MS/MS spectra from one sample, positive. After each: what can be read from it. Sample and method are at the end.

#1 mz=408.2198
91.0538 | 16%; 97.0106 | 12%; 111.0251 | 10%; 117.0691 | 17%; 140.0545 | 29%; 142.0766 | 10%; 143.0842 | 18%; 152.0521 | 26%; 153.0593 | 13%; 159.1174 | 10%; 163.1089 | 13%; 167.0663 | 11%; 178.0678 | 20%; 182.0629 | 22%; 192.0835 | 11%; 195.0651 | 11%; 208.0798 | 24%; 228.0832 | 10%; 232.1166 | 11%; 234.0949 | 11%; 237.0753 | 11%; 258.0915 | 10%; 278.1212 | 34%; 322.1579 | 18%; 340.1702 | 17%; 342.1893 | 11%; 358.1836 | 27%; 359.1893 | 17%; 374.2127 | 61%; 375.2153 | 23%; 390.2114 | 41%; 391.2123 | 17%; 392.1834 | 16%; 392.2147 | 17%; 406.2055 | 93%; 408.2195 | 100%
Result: Best ion formula, uncertain: C22H34NO4S+. A better scan would help confirm this. RT = 3.3 min

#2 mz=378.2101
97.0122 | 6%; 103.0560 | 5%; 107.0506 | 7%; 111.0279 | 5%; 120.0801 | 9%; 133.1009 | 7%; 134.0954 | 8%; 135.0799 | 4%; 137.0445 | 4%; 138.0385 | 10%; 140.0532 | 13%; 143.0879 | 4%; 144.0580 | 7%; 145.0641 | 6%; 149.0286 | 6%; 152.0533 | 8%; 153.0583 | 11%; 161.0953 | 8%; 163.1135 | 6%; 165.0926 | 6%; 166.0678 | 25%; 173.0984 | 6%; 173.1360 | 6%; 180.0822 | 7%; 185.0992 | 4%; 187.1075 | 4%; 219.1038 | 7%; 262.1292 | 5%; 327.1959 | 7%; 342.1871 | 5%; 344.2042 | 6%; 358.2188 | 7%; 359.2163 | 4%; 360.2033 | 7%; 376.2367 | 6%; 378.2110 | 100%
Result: Losses from the precursor: 2 H2O to 342.1871. Peaks explained: 166.0678 C9H12NS+, 153.0583 C5H13O3S+, 140.0532 C7H10NS+. Best ion formula, uncertain: C21H32NO3S+. RT = 3.1 min

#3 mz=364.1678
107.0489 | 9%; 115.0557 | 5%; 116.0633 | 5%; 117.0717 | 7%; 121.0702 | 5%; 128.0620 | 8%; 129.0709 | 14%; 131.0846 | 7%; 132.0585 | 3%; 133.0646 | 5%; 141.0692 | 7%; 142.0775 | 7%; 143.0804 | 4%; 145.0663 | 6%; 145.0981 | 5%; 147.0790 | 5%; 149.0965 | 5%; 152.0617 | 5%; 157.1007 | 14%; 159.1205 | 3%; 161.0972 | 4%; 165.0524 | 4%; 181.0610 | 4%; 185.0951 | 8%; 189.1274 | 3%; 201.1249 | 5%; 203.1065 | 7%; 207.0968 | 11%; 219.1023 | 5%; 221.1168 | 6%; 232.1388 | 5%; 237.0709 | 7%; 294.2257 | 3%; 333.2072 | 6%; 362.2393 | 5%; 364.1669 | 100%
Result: Low-mass fragments fit 157.1007 C12H13+, 149.0965 C10H13O+, 141.0692 C11H9+, 129.0709 C10H9+. RT = 3.8 min

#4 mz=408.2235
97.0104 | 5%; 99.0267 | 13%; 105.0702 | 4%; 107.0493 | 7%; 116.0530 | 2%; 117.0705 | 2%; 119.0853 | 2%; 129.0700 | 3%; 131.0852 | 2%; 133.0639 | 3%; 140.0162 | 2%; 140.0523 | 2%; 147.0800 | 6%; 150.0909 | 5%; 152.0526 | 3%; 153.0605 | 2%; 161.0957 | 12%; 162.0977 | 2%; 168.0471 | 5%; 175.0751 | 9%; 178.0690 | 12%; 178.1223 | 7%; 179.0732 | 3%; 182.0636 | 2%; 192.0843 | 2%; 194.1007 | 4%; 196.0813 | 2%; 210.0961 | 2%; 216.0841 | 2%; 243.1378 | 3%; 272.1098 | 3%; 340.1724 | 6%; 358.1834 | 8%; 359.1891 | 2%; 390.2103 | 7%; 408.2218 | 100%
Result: Best ion formula, uncertain: C22H34NO4S+. A better scan would help confirm this. RT = 3.4 min

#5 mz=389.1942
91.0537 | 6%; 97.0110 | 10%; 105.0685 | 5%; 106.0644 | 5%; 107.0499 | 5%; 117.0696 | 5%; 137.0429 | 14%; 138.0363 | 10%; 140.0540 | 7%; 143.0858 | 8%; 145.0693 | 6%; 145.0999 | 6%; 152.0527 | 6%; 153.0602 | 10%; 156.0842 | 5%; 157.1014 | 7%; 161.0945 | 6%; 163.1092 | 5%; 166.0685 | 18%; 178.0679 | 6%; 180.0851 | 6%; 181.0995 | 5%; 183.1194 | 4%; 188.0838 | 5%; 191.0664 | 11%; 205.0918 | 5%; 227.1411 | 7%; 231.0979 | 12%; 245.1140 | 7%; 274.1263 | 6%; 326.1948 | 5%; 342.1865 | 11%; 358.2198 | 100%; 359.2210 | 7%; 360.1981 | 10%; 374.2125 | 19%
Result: Best ion formula, uncertain: C20H30NaO6+. A better scan would help confirm this. Some main peaks are unassigned, so the spectrum may be mixed. RT = 3.5 min

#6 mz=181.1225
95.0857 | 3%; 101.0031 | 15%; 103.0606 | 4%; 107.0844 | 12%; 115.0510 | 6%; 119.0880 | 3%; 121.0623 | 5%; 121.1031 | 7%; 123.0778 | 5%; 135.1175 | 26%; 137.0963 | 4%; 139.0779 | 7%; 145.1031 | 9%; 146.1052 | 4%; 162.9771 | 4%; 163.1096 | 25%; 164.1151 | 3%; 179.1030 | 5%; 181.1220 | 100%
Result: Losses from the precursor: CH2O2 to 135.1175. Composition C11H17O2+; not identified further. A better scan would help confirm this. RT = 3.2 min

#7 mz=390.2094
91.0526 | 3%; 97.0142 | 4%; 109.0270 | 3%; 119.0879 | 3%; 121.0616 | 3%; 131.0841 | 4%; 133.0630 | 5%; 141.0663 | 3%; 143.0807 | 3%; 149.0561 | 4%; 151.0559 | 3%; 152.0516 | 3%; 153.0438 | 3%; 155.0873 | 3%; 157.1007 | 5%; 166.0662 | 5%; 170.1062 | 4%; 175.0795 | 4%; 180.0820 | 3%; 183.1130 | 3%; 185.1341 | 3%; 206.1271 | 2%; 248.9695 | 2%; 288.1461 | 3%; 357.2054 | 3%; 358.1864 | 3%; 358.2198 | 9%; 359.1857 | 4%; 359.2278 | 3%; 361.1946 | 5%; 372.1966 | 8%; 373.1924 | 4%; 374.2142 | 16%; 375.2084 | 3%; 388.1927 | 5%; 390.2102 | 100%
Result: Losses from the precursor: H2O to 372.1966. Low-mass fragments fit 157.1007 C12H13+, 143.0807 C6H11N2O2+. RT = 3.2 min

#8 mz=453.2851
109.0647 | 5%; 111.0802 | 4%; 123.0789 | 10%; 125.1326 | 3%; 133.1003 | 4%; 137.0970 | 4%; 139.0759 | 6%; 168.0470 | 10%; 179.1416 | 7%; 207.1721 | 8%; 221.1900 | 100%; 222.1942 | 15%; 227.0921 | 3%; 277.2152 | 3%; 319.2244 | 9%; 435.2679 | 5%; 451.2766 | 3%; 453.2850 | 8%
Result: Main product ions: 319.2244 C20H31O3+, 221.1900 C15H25O+. Best ion formula, uncertain: C25H41O7+. RT = 3.8 min

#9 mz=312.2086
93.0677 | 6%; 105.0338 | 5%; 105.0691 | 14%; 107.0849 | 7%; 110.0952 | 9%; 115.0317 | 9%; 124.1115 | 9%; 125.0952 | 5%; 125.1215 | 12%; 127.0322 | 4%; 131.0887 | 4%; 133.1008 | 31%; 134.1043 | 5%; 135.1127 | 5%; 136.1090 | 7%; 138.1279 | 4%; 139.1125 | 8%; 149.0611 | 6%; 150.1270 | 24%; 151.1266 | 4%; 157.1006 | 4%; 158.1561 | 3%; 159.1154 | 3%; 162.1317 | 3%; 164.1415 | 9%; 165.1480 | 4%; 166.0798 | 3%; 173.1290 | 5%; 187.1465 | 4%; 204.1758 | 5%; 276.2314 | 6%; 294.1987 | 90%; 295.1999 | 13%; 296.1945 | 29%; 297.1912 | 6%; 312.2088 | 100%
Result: Losses from the precursor: H2O to 294.1987. Main product ions: 294.1987 C18H29ClN+, 150.1270 C10H16N+, 133.1008 C10H13+. Best ion formula, uncertain: C18H31ClNO+. RT = 3.3 min

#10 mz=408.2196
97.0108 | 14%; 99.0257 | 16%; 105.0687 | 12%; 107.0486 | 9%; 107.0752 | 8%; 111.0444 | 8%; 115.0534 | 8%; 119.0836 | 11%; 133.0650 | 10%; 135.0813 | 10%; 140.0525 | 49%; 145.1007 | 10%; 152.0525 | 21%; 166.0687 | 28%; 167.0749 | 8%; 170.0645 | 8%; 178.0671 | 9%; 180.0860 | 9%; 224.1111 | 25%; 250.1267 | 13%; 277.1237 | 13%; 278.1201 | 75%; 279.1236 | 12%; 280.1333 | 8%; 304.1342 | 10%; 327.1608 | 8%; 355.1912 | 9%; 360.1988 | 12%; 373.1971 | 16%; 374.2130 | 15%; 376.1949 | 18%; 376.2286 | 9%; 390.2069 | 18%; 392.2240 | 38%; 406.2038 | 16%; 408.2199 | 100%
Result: Losses from the precursor: H2O to 390.2069. Tentative formulas, best first: C22H34NO4S+ (score 0.81, explains 84%). Top candidate: [M+H]+ of C22H33NO4S. Under C22H34NO4S+: peaks explained: 278.1201 C15H20NO2S+, 166.0687 C9H12NS+, 140.0525 C7H10NS+. RT = 3.0 min

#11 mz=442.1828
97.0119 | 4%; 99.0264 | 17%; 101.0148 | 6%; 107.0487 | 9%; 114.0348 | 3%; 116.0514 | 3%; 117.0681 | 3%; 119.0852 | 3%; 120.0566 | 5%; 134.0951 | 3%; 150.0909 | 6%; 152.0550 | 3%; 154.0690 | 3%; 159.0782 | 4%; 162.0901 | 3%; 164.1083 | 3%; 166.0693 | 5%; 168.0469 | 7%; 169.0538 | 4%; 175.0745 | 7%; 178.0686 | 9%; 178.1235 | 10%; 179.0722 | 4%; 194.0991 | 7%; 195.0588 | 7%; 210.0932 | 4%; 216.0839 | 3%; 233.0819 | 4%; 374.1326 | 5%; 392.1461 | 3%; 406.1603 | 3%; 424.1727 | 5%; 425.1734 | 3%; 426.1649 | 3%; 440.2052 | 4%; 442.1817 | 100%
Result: Losses from the precursor: H2O to 424.1727, 2 H2O to 406.1603. Low-mass fragments fit 119.0852 C9H11+. RT = 3.6 min

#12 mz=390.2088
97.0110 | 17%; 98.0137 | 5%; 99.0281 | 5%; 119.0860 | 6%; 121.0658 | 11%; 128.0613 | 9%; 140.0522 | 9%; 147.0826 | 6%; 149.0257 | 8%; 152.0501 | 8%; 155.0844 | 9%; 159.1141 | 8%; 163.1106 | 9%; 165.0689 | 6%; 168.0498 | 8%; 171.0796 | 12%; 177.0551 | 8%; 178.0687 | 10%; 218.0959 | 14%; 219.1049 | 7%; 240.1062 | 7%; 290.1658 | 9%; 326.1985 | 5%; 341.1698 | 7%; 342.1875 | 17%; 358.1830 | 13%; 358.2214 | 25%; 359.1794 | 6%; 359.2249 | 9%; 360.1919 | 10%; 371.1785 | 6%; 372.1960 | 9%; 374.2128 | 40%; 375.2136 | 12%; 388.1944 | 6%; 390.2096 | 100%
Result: Losses from the precursor: H2O to 372.1960, CH4O to 358.1830. Low-mass fragments fit 121.0658 C8H9O+, 119.0860 C9H11+. Tentative formulas, best first: C22H32NO3S+ (score 0.49, explains 78%). RT = 3.2 min

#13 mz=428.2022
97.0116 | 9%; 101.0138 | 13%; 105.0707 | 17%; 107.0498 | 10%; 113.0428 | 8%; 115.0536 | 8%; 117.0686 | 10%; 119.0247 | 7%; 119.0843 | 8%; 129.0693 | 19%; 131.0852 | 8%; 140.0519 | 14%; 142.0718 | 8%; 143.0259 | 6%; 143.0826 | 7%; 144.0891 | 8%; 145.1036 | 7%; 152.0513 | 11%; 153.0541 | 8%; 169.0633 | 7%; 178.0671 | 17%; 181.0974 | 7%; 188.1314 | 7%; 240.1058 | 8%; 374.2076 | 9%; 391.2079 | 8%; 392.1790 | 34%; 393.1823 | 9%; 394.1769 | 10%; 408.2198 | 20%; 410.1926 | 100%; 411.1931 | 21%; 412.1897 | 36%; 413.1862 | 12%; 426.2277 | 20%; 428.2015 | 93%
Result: Losses from the precursor: H2O to 410.1926, 2 H2O to 392.1790. Low-mass fragments fit 131.0852 C10H11+, 129.0693 C10H9+, 115.0536 C9H7+, 107.0498 C7H7O+, 105.0707 C8H9+. RT = 3.0 min

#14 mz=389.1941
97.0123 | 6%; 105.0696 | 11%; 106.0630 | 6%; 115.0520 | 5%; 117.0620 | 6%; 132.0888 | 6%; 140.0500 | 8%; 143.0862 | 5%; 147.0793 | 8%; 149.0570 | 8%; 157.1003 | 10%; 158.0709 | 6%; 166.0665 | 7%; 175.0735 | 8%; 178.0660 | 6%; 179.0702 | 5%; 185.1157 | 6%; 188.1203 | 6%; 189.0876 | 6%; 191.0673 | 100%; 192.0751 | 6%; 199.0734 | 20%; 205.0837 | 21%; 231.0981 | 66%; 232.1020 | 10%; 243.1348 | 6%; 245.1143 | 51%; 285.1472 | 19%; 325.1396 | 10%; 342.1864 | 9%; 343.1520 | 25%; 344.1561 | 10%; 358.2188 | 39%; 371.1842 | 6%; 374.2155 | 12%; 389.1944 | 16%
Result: Losses from the precursor: C2H6O to 343.1520. Peaks explained: 245.1143 C13H18NaO3+, 231.0981 C12H16NaO3+, 191.0673 C9H12NaO3+. Best ion formula, uncertain: C20H30NaO6+. RT = 3.5 min

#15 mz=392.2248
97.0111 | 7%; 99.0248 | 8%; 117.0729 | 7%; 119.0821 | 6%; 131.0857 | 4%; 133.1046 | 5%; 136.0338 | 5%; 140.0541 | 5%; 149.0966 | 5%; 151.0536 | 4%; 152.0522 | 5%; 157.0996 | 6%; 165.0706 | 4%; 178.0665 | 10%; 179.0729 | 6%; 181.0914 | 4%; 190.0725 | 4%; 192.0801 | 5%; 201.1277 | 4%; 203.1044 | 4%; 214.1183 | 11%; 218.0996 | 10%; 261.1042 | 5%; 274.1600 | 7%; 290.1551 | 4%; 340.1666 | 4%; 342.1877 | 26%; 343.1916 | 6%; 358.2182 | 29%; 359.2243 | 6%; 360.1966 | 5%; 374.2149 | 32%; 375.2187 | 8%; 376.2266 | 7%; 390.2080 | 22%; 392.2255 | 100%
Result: Losses from the precursor: H2O to 374.2149, CH4O to 360.1966. Peaks explained: 374.2149 C22H32NO2S+, 342.1877 C21H28NOS+, 218.0996 C13H16NS+, 97.0111 C5H5S+. Best ion formula, uncertain: C22H34NO3S+. RT = 3.2 min

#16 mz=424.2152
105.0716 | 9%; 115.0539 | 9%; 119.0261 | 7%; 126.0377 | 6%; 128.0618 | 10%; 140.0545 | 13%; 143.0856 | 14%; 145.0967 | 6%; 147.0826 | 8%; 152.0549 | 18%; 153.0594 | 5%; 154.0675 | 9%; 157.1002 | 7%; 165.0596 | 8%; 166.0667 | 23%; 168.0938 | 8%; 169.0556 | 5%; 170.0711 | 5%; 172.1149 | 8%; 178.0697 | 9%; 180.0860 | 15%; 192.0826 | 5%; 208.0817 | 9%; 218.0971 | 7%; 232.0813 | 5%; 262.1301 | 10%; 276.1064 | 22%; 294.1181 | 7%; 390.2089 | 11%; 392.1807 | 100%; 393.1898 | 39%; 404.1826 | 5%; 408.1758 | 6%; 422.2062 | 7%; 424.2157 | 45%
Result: Low-mass fragments fit 145.0967 C6H13N2O2+, 143.0856 C11H11+, 115.0539 C9H7+. RT = 3.6 min

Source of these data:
Organism: Cyanobacteria
Acquired on: maXis
Study: Cyanobacteria Plate 32 33 34
